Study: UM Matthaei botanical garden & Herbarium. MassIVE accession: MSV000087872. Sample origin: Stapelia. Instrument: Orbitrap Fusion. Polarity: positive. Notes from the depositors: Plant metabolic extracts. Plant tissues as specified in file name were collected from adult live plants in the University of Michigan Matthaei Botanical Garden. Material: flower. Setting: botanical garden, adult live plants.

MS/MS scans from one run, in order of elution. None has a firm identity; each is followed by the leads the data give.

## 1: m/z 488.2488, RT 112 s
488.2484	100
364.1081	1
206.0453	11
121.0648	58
Ranked ion formulas (unconfirmed): C23H38NO10+ 0.69. Assuming C23H38NO10+: fragments: 206.0453 C10H8NO4+, 121.0648 C8H9O+.

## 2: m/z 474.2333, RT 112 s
474.2326	100	precursor
427.7557	1
427.6838	1
328.2143	2
328.1750	29	C16H26NO6+ loss of C6H10O4
206.0459	6	C10H8NO4+
205.8564	1
166.1225	16	C10H16NO+
145.0756	1
129.0549	5	C6H9O3+
121.0648	26	C8H9O+
85.0289	7	C4H5O2+
71.0497	3	C4H7O+
C22H36NO10+; most likely C22H35NO10 as [M+H]+. No structure assigned. Class: Organooxygen compounds.
Possible structures for C22H35NO10 [M+H]+ (probability): CC1OC(OC2C(Oc3ccc(CCN(C)C)cc3)OC(CO)C(O)C2O)C(O)C(O)C1O (in silico) 7% | CC1OC(OCC2OC(Oc3ccc(CCN(C)C)cc3)C(O)C(O)C2O)C(O)C(O)C1O (in silico) 6% | something else 87%

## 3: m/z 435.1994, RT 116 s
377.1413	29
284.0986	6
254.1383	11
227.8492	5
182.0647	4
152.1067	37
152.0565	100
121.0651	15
Low-mass fragments fit 121.0651 C8H9O+.

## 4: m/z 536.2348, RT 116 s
374.1214	4
356.1128	4
182.0811	100	C9H12NO3+
165.0545	46	C9H9O3+
152.1072	3
138.0913	4
136.0755	30
132.1019	4
121.0649	6	C8H9O+
Best ion formula, uncertain: C23H38NO13+. A better scan would help confirm this.

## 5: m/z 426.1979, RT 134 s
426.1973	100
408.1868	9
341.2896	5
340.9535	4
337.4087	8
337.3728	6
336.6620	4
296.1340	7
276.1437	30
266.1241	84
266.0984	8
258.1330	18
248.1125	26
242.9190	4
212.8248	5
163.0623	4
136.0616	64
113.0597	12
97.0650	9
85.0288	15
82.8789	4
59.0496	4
Mass differences fit H2O to 408.1868. Low-mass fragments fit 97.0650 C6H9O+, 85.0288 C4H5O2+.

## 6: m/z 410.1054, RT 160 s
410.1046	97	precursor
337.4124	10
337.3706	4
321.7565	3
279.8790	3
279.0233	4
248.0522	100	C10H11NNaO5+ loss of C6H10O5
247.1689	3
247.0455	8	C9H11O8+ loss of C7H10NNaO2
230.0423	19	C10H9NNaO4+ loss of C6H12O6
62.8975	3
61.9950	3
60.9151	3
56.9583	3
Best ion formula, uncertain: C16H21NNaO10+.

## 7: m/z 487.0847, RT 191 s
487.0831	100	precursor
451.1481	11
414.2095	4
337.3801	8
337.3426	5
325.0311	41	C15H10NaO7+ loss of C6H10O5
295.1941	3
282.2424	3
82.8739	3
68.9265	3
Best ion formula, uncertain: C21H20NaO12+.
Possible structures for C21H20O12 [M+Na]+ (probability): Bractein, O=C1C(=Cc2cc(O)c(O)c(O)c2)Oc2cc(O)cc(OC3OC(CO)C(O)C(O)C3O)c21 37% | Bracteatin 6-O-glucoside, O=C1C(=Cc2cc(O)c(O)c(O)c2)Oc2cc(OC3OC(CO)C(O)C(O)C3O)cc(O)c21 7% | something else 56%

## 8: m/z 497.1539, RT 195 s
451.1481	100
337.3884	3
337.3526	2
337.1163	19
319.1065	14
Mass differences fit CH2O2 to 451.1481. Ranked ion formulas (unconfirmed): C25H25N2O9+ 0.28.

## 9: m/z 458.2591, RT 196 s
337.3839	9
303.1990	5
145.0500	9	C6H9O4+
127.0389	5	C6H7O3+
119.1066	62	C6H15O2+
102.9459	4
101.0963	57	C6H13O+
97.0285	5	C5H5O2+
85.0287	9	C4H5O2+
83.0859	100	C6H11+
56.9841	4
55.0551	8	C4H7+
Best ion formula, uncertain: C19H40NO11+. This ion alone may not settle the call.

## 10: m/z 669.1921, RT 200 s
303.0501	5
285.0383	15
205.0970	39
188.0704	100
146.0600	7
Ranked ion formulas (unconfirmed): C32H33N2O14+ 0.18.

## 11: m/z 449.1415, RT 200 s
449.1414	72	precursor
391.1574	5
364.0615	4
356.7484	4
339.3248	4
312.9826	5
287.0545	100	C10H16KO7+ loss of C7H14O4
C17H30KO11+; most likely C17H30O11 as [M+K]+. No structure assigned. This ion alone may not settle the call.

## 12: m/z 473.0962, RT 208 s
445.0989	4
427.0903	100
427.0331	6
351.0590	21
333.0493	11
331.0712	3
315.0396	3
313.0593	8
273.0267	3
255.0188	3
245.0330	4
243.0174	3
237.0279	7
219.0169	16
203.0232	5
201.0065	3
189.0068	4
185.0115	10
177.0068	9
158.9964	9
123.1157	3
Mass differences fit CH2O2 to 427.0903. Ranked ion formulas (unconfirmed): C19H22ClN2O10+ 0.18.

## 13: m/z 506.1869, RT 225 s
259.0824	3
241.0703	4	C11H13O6+
229.0865	2
223.0602	2
195.0649	100	C10H11O4+
193.0490	3
177.0543	71	C10H9O3+
163.0598	6	C6H11O5+
145.0492	21	C6H9O4+
133.0495	23	C5H9O4+
127.0390	15	C6H7O3+
115.0391	20	C5H7O3+
109.0288	2
97.0287	27	C5H5O2+
85.0289	24	C4H5O2+
73.0289	19	C3H5O2+
69.0340	6	C4H5O+
61.0291	3
57.0342	3
Likely COc1cc(C=CC(=O)O)ccc1OC1OC(CO)C(O)C(O)C1OC1OCC(O)(CO)C1O or a close isomer (C21H28O13, [M+NH4]+).
Possible structures for C21H28O13 [M+NH4]+ (probability): COc1cc(C=CC(=O)O)ccc1OC1OC(CO)C(O)C(O)C1OC1OCC(O)(CO)C1O 19% | something else 81%

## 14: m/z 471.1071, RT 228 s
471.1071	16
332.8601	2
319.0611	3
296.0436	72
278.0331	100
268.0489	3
Ranked ion formulas (unconfirmed): C19H23N2O10S+ 0.57. Assuming C19H23N2O10S+: assigned ions: 296.0436 C9H14NO8S+, 278.0331 C9H12NO7S+.

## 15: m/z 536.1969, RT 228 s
339.1071	11	C16H19O8+ loss of C6H15NO6
321.0965	10
288.0579	15
287.0547	10	C15H11O6+
195.0650	3
177.0543	100	C10H9O3+
145.0285	2
[M+NH4]+ of C22H30O14; a weak lead is COc1cc(C=CC(=O)OCC2OC(CO)(OC3OC(CO)C(O)C(O)C3O)C(O)C2O)ccc1O or something close to it. Class: Cinnamic acids and derivatives.
Possible structures for C22H30O14 [M+NH4]+ (probability): Sibiricose A5, COc1cc(C=CC(=O)OC2C(O)C(CO)OC2(CO)OC2OC(CO)C(O)C(O)C2O)ccc1O 13% | COc1cc(C=CC(=O)OCC2OC(CO)(OC3OC(CO)C(O)C(O)C3O)C(O)C2O)ccc1O 6% | Arillatose B, COc1cc(C=CC(=O)OCC2OC(OC3(CO)OC(CO)C(O)C3O)C(O)C(O)C2O)ccc1O 6% | something else 75%

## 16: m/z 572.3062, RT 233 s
572.3074	6	precursor
268.1539	100	C14H22NO4+
250.1433	20	C14H20NO3+
224.1275	10	C12H18NO3+
211.0963	4
197.0808	4	C10H13O4+
179.0696	6	C10H11O3+
161.0807	8	C7H13O4+
153.0544	4	C8H9O3+
145.0857	78	C7H13O3+
143.0700	6	C7H11O3+
129.0911	4
129.0545	7	C6H9O3+
127.0754	6	C7H11O2+
121.0647	9	C8H9O+
115.0752	4
113.0598	98	C6H9O2+
111.0442	14	C6H7O2+
99.0443	10	C5H7O2+
97.0651	71	C6H9O+
95.0495	64	C6H7O+
87.0444	6	C4H7O2+
85.0652	9	C5H9O+
85.0288	41	C4H5O2+
77.0602	4
69.0341	64	C4H5O+
59.0499	5	C3H7O+
57.0343	4
Best ion formula, uncertain: C28H46NO11+.

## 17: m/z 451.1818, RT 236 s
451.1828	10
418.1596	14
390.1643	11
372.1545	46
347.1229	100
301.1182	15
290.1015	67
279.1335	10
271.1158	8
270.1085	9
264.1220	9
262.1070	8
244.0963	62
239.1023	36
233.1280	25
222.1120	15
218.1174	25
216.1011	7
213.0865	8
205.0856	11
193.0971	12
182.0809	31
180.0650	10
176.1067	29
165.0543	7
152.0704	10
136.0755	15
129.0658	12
Likely calcium adduct ion: CaC13H35N2O12+.

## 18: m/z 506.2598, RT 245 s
422.2674	7
337.3622	13
337.3268	9
245.1176	23	C15H17O3+
149.0960	100	C10H13O+
145.0495	13	C6H9O4+
133.0497	15	C5H9O4+
131.0855	20	C10H11+
127.0393	11	C6H7O3+
115.0394	9	C5H7O3+
97.0288	17	C5H5O2+
91.0548	15	C7H7+
85.0289	12	C4H5O2+
80.0090	6
73.0808	5
73.0290	5	C3H5O2+
51.0413	4
C23H40NO11+; most likely C23H36O11 as [M+NH4]+. No structure assigned. A better scan would help confirm this.

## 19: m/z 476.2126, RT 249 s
261.1117	19	C15H17O4+
259.0808	4	C11H15O7+
243.1015	2
241.0700	4	C11H13O6+
223.0596	3
165.0908	38	C10H13O2+
163.0600	6	C6H11O5+
147.0802	100	C10H11O+
145.0493	23	C6H9O4+
133.0494	24	C5H9O4+
129.0698	4	C10H9+
127.0390	13	C6H7O3+
121.0648	4	C8H9O+
119.0855	3
115.0391	18	C5H7O3+
97.0287	22	C5H5O2+
85.0288	21	C4H5O2+
73.0290	28	C3H5O2+
69.0340	5	C4H5O+
61.0291	4
57.0342	3
[M+NH4]+ of C21H30O11; a weak lead is Gein, C=CCc1ccc(OC2OC(COC3OCC(O)C(O)C3O)C(O)C(O)C2O)c(OC)c1 or something close to it. Class: Organooxygen compounds.
Possible structures for C21H30O11 [M+NH4]+ (probability): Gein, C=CCc1ccc(OC2OC(COC3OCC(O)C(O)C3O)C(O)C(O)C2O)c(OC)c1 44% | something else 56%
